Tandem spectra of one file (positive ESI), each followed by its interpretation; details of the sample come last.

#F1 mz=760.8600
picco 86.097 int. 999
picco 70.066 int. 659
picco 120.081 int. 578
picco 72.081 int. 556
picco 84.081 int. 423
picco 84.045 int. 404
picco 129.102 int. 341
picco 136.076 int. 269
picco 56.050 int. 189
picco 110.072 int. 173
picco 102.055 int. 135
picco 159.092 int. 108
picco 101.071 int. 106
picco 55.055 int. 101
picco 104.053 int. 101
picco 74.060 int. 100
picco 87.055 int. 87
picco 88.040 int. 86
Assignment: Fragments with one fitting formula: 159.092 C10H11N2+, 136.076 C8H10NO+, 129.102 C6H13N2O+, 120.081 C8H10N+, 110.072 C5H8N3+, 102.055 C4H8NO2+, 101.071 C4H9N2O+, 88.040 C3H6NO2+, 87.055 C3H7N2O+, 86.097 C5H12N+, 84.081 C5H10N+, 84.045 C4H6NO+, 74.060 C3H8NO+, 72.081 C4H10N+, 70.066 C4H8N+, 56.050 C3H6N+, 55.055 C4H7+. Possible markers: 136.076 (tyrosine immonium), 120.081 (phenylalanine immonium), 110.072 (histidine immonium). Retention time: 5.0 min.

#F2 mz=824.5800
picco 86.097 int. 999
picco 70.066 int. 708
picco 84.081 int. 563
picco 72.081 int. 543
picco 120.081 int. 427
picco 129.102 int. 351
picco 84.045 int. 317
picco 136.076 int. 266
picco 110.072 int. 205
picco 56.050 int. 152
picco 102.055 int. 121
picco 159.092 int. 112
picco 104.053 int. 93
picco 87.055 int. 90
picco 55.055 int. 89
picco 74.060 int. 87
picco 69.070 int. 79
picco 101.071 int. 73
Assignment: Fragments with one fitting formula: 159.092 C10H11N2+, 129.102 C6H13N2O+, 120.081 C8H10N+, 110.072 C5H8N3+, 102.055 C4H8NO2+, 101.071 C4H9N2O+, 87.055 C3H7N2O+, 86.097 C5H12N+, 84.081 C5H10N+, 84.045 C4H6NO+, 74.060 C3H8NO+, 72.081 C4H10N+, 70.066 C4H8N+, 69.070 C5H9+, 56.050 C3H6N+, 55.055 C4H7+. Possible markers: 120.081 (phenylalanine immonium), 110.072 (histidine immonium), 86.097 (leucine or isoleucine immonium). Retention time: 5.2 min.

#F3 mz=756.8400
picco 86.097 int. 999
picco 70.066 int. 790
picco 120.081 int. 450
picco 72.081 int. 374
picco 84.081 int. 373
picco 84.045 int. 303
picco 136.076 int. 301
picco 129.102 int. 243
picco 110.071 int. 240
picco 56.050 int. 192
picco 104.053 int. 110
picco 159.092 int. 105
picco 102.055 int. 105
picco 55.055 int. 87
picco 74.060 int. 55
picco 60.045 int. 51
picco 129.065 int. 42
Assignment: Fragments with one fitting formula: 159.092 C10H11N2+, 136.076 C8H10NO+, 120.081 C8H10N+, 110.071 C5H8N3+, 102.055 C4H8NO2+, 86.097 C5H12N+, 84.081 C5H10N+, 84.045 C4H6NO+, 74.060 C3H8NO+, 72.081 C4H10N+, 70.066 C4H8N+, 60.045 C2H6NO+, 56.050 C3H6N+, 55.055 C4H7+. Possible markers: 136.076 (tyrosine immonium), 120.081 (phenylalanine immonium), 110.071 (histidine immonium). Retention time: 5.3 min.

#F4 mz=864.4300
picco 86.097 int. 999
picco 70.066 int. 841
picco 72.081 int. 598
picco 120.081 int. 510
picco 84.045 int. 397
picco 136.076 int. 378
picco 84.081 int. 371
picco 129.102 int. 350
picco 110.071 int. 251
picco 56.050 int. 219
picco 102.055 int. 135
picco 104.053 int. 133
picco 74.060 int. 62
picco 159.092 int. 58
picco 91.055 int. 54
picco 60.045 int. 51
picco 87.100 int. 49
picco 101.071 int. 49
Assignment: Fragments with one fitting formula: 159.092 C10H11N2+, 136.076 C8H10NO+, 120.081 C8H10N+, 110.071 C5H8N3+, 102.055 C4H8NO2+, 91.055 C7H7+, 86.097 C5H12N+, 84.081 C5H10N+, 84.045 C4H6NO+, 74.060 C3H8NO+, 72.081 C4H10N+, 70.066 C4H8N+, 60.045 C2H6NO+, 56.050 C3H6N+. Possible markers: 136.076 (tyrosine immonium), 120.081 (phenylalanine immonium), 110.071 (histidine immonium). Retention time: 5.6 min.

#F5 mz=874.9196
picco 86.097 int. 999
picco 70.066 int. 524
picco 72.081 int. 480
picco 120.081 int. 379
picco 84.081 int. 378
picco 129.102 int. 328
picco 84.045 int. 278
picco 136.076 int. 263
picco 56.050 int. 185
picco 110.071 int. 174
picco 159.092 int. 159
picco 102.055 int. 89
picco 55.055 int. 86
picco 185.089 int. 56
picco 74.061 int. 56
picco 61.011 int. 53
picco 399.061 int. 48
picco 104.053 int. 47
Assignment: Fragments with one fitting formula: 159.092 C10H11N2+, 129.102 C6H13N2O+, 120.081 C8H10N+, 110.071 C5H8N3+, 102.055 C4H8NO2+, 86.097 C5H12N+, 84.081 C5H10N+, 84.045 C4H6NO+, 74.061 C3H8NO+, 72.081 C4H10N+, 70.066 C4H8N+, 56.050 C3H6N+, 55.055 C4H7+. Possible markers: 159.092 (tryptophan immonium), 120.081 (phenylalanine immonium), 110.071 (histidine immonium). Retention time: 5.6 min.

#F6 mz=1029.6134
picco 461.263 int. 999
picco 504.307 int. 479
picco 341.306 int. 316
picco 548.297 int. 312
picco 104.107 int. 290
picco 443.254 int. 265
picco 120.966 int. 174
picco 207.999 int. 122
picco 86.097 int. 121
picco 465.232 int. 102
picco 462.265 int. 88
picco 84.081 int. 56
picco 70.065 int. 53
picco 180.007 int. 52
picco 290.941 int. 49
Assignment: Fragments with one fitting formula: 104.107 C5H14NO+, 86.097 C5H12N+, 84.081 C5H10N+, 70.065 C4H8N+. Possible markers: 104.107 (choline). Retention time: 6.7 min.

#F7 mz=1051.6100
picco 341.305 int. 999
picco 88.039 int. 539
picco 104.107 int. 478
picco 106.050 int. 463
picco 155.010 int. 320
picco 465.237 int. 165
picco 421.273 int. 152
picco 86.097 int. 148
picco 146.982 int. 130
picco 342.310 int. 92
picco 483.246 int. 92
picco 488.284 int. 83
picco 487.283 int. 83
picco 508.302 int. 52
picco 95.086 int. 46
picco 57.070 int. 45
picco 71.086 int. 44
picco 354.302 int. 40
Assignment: Fragments with one fitting formula: 106.050 C3H8NO3+, 104.107 C5H14NO+, 88.039 C3H6NO2+, 86.097 C5H12N+. Possible markers: 104.107 (choline). Retention time: 6.7 min.

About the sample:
Organism: Mus musculus
MS platform: Q Exactive
Method: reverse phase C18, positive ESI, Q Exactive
Extract: methanol-water (1:1)
Data set: ABX 3D Mouse Plates 1-16
Tags: 3DMouse
Repository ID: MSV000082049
